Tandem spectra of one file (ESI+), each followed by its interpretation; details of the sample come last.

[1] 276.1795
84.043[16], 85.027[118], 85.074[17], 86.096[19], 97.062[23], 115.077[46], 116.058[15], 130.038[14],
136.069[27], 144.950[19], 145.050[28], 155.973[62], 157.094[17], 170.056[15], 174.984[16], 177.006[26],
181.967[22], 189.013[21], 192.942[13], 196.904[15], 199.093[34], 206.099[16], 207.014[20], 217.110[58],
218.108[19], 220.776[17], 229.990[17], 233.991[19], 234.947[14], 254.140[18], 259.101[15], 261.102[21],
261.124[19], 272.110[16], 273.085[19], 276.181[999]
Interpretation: Tentatively the lipid CAR 6:0;O (C13H25NO5, [M+H]+). Eluted at 3.2 min.

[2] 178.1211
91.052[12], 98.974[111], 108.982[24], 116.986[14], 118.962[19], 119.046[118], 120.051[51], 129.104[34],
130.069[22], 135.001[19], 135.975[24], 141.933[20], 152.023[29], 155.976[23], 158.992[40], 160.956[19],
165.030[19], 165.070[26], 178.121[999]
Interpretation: Composition C11H16NO+; not identified further. A better scan would help confirm this. Eluted at 3.1 min.

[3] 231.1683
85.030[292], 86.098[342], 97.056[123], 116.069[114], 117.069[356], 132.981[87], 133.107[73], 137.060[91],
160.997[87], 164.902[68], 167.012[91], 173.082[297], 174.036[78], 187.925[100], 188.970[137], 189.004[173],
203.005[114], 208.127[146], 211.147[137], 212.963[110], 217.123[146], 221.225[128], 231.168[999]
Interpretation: Ion formula probably C11H23N2O3+. A better scan would help confirm this. Eluted at 3.2 min.

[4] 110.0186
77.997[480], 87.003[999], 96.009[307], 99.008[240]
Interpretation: Probably not a sample metabolite as such: magnesium adduct ion, MgC2H7O2Na+. Eluted at 3.3 min.

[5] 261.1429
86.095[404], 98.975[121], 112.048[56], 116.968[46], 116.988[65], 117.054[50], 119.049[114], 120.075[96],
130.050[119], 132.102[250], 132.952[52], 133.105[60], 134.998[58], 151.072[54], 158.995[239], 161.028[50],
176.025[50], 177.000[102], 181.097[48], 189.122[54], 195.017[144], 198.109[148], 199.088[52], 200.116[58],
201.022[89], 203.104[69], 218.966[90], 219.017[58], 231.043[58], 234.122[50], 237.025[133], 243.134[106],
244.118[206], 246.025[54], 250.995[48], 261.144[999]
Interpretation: Composition C11H21N2O5+; not identified further. A better scan would help confirm this. Eluted at 3.2 min.

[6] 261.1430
84.045[80] <C4H6NO+>, 86.096[259] <C5H12N+>, 98.974[101], 130.049[65] <C5H8NO3+>, 132.101[420] <C6H14NO2+>, 140.001[41], 142.047[31], 142.959[26],
143.115[23], 152.106[32] <C9H14NO+>, 158.010[33], 158.998[61], 159.094[32], 162.076[19] <C6H12NO4+>, 177.007[163], 180.038[18],
186.083[19], 194.971[30], 195.020[55], 198.112[118] <C10H16NO3+>, 200.018[33], 215.133[20], 218.035[21], 219.017[26],
221.980[19], 230.956[21], 232.049[26], 235.198[27], 237.026[56], 237.961[21], 242.088[20], 243.127[28],
244.123[91], 245.118[30], 256.816[21], 261.142[999] <C11H21N2O5+ precursor>
Interpretation: [M+H]+ of C11H20N2O5; a weak lead is gamma-Glutamylleucine, CC(C)CC(NC(=O)CCC(N)C(=O)O)C(=O)O or something close to it. Class: Carboxylic acids and derivatives. Eluted at 3.2 min.
Ranked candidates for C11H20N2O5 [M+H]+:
gamma-Glutamylleucine, CC(C)CC(NC(=O)CCC(N)C(=O)O)C(=O)O, p=45%
gamma-Glu-Ile, CCC(C)C(NC(=O)CCC(N)C(=O)O)C(=O)O, p=22%
Glu-Leu, CC(C)CC(NC(=O)C(N)CCC(=O)O)C(=O)O, p=4%
other, p=29%

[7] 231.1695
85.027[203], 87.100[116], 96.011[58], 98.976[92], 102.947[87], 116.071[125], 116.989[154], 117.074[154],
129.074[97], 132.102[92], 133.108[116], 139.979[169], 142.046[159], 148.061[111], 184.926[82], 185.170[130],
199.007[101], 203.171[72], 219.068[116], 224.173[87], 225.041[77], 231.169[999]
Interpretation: Ion formula probably C11H23N2O3+. A better scan would help confirm this. Much of the strong signal is not assigned to this ion. Eluted at 3.3 min.

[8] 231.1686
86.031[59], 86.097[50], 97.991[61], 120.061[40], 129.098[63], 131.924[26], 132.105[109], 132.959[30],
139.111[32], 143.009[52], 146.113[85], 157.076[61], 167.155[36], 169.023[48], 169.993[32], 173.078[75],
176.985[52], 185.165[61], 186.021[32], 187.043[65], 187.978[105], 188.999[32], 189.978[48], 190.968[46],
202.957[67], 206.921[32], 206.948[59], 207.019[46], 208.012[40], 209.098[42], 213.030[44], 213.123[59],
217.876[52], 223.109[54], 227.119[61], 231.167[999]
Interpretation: No annotation. Eluted at 3.3 min.

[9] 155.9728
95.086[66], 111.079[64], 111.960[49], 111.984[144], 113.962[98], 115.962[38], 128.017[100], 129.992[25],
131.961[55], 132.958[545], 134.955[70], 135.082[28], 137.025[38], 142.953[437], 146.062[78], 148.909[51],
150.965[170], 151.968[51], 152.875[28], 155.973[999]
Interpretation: Reads as inorganic or metal-containing ion. Eluted at 3.2 min.

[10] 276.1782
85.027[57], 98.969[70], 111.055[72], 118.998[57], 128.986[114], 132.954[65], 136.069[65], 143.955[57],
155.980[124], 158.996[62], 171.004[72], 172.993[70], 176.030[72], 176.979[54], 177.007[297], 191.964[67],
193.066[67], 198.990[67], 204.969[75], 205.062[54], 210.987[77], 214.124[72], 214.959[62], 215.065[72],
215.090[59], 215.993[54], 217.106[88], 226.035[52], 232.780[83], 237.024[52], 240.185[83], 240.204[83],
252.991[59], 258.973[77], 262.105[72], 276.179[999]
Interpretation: Ion formula probably C13H26NO5+. A better scan would help confirm this. Eluted at 3.0 min.

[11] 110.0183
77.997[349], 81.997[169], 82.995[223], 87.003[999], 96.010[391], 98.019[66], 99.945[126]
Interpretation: Probably not a sample metabolite as such: magnesium adduct ion, MgC2H7O2Na+. A better scan would help confirm this. Eluted at 3.3 min.

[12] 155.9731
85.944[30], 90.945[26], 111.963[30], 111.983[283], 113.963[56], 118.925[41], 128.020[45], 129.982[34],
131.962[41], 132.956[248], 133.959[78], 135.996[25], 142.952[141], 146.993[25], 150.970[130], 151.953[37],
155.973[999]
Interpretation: Reads as inorganic or metal-containing ion. Eluted at 3.3 min.

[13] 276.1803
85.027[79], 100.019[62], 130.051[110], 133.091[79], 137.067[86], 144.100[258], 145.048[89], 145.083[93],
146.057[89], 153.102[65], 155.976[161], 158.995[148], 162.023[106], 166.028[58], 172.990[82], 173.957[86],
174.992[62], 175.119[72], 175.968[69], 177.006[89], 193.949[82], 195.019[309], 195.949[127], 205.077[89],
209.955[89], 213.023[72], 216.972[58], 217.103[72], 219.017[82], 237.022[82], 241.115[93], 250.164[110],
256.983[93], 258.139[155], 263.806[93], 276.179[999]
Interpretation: Ion formula probably C13H26NO5+. A better scan would help confirm this. Much of the strong signal is not assigned to this ion. Eluted at 3.1 min.

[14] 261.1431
84.043[143] <C4H6NO+>, 86.096[386] <C5H12N+>, 98.972[72], 128.069[33] <C6H10NO2+>, 130.051[123] <C8H6N2+•>, 132.102[564] <C6H14NO2+>, 133.105[68], 142.050[75] <C6H8NO3+>,
152.111[47], 156.977[33], 158.990[66], 176.021[73], 176.983[61], 177.006[225], 177.034[35], 195.018[98],
196.106[48], 198.111[143] <C10H16NO3+>, 200.022[37], 200.063[32], 202.986[36], 203.007[33], 217.965[37], 218.025[39],
218.936[51], 219.029[33], 220.015[36], 222.099[42], 229.121[32], 233.036[32], 243.141[50], 244.089[33],
244.116[138] <C11H18NO5+>, 245.083[46], 245.122[33], 261.144[999] <C11H21N2O5+ precursor>
Interpretation: [M+H]+ of C11H20N2O5; a weak lead is gamma-Glutamylleucine, CC(C)CC(NC(=O)CCC(N)C(=O)O)C(=O)O or something close to it. Class: Carboxylic acids and derivatives. Eluted at 3.2 min.
Ranked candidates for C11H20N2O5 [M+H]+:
gamma-Glutamylleucine, CC(C)CC(NC(=O)CCC(N)C(=O)O)C(=O)O, p=38%
gamma-Glu-Ile, CCC(C)C(NC(=O)CCC(N)C(=O)O)C(=O)O, p=22%
2-[[(4S)-4-amino-4-carboxybutanoyl]amino]hexanoic acid, CCCCC(NC(=O)CCC(N)C(=O)O)C(=O)O, p=6%
Glu-Leu, CC(C)CC(NC(=O)C(N)CCC(=O)O)C(=O)O, p=4%
other, p=30%

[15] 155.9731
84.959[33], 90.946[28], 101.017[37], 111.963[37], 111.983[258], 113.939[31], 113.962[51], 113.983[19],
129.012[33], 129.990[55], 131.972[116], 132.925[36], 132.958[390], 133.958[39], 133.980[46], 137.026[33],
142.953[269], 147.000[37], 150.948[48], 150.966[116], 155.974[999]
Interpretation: Reads as inorganic or metal-containing ion. Eluted at 3.3 min.

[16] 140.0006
79.013[107], 98.974[999] <H3O4S+>, 112.042[59], 116.979[126], 120.996[163], 123.043[81], 124.074[118], 126.985[152],
128.020[100], 130.961[81], 134.991[122], 138.004[118]
Interpretation: Composition C2H6NO4S+; not identified further. A better scan would help confirm this. Eluted at 3.2 min.

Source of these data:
Sample origin: Mus musculus
MS platform: maXis
Health: autism spectrum disorder model
Project: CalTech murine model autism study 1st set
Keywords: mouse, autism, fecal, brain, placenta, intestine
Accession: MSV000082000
